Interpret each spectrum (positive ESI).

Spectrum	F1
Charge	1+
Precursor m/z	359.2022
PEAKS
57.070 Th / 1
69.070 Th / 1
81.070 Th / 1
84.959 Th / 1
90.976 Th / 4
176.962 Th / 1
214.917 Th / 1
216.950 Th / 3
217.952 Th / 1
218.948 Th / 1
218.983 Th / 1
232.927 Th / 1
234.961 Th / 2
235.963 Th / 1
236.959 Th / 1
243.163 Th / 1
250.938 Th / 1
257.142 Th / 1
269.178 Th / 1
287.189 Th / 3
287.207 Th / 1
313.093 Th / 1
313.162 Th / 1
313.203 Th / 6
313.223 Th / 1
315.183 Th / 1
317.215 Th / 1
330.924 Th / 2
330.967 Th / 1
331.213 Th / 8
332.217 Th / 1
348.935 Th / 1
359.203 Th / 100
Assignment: Tentative composition C16H32NaO7+. This ion alone may not settle the call. Elutes at 6.3 min.

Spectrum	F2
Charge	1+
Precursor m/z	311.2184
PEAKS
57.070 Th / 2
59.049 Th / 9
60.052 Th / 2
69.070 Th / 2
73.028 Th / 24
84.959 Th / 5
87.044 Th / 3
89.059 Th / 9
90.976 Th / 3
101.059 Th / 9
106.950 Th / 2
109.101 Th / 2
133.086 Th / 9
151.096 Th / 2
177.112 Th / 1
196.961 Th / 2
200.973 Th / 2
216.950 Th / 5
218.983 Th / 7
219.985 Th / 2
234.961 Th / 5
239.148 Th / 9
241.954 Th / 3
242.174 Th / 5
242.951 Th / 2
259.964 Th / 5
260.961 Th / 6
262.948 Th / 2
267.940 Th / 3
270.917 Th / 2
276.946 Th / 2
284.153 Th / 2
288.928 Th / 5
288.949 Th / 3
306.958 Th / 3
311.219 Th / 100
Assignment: Small ions: 151.096 C6H15O4+, 133.086 C6H13O3+, 109.101 C8H13+, 101.059 C5H9O2+, 89.059 C4H9O2+, 87.044 C4H7O2+, 73.028 C3H5O2+, 69.070 C5H9+, 59.049 C3H7O+, 57.070 C4H9+. Elutes at 6.3 min.

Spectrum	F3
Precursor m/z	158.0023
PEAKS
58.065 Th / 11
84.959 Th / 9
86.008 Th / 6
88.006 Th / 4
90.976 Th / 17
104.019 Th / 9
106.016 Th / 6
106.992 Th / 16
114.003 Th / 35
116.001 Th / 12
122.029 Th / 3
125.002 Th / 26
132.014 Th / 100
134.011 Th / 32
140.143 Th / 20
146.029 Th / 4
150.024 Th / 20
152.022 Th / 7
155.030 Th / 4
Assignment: Unknown. Elutes at 6.3 min.

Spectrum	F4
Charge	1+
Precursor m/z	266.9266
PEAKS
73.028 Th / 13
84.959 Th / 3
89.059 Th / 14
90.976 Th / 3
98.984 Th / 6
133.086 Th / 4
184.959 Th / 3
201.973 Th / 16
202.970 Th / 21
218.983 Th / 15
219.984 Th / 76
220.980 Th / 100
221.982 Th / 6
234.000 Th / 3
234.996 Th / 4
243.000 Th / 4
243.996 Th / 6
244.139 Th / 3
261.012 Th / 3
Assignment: No annotation. Elutes at 6.2 min.

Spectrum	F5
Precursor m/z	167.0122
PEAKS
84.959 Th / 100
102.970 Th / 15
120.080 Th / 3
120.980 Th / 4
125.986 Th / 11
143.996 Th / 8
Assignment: Reads as inorganic or metal-containing ion. Confidence 0.80. Elutes at 6.2 min.

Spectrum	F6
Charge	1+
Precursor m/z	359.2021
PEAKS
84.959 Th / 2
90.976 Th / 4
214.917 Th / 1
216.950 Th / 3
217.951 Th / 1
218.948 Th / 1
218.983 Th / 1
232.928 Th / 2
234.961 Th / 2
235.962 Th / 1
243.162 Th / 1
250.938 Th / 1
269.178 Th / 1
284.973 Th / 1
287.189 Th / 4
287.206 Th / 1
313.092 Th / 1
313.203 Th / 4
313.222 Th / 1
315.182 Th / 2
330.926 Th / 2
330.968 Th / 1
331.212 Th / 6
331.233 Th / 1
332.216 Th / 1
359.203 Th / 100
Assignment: Tentative composition C16H32NaO7+. This ion alone may not settle the call. Elutes at 6.2 min.

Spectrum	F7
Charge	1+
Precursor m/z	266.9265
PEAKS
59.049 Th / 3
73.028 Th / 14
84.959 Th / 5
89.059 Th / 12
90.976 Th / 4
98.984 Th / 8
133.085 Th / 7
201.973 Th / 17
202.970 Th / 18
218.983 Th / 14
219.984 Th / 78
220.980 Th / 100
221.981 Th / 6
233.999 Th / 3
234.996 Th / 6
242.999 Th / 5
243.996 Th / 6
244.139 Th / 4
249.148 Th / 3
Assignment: Not annotated. Elutes at 6.3 min.

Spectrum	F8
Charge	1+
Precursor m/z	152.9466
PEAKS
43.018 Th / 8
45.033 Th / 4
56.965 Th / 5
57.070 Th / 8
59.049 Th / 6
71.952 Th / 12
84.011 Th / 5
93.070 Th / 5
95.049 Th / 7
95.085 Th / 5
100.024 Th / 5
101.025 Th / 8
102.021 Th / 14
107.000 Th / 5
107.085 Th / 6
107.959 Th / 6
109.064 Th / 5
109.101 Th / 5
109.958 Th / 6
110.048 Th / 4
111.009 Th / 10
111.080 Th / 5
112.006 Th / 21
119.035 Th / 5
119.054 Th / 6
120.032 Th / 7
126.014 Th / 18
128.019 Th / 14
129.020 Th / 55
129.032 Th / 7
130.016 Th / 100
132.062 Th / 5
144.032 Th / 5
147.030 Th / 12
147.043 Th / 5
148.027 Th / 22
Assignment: Not annotated. Elutes at 6.3 min.

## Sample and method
Sample origin: Archangium primigenium
Acquired on: Orbitrap Fusion
Sample metadata: method: Orbitrap Fusion
Title: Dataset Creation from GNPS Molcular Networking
Keywords: Archangium
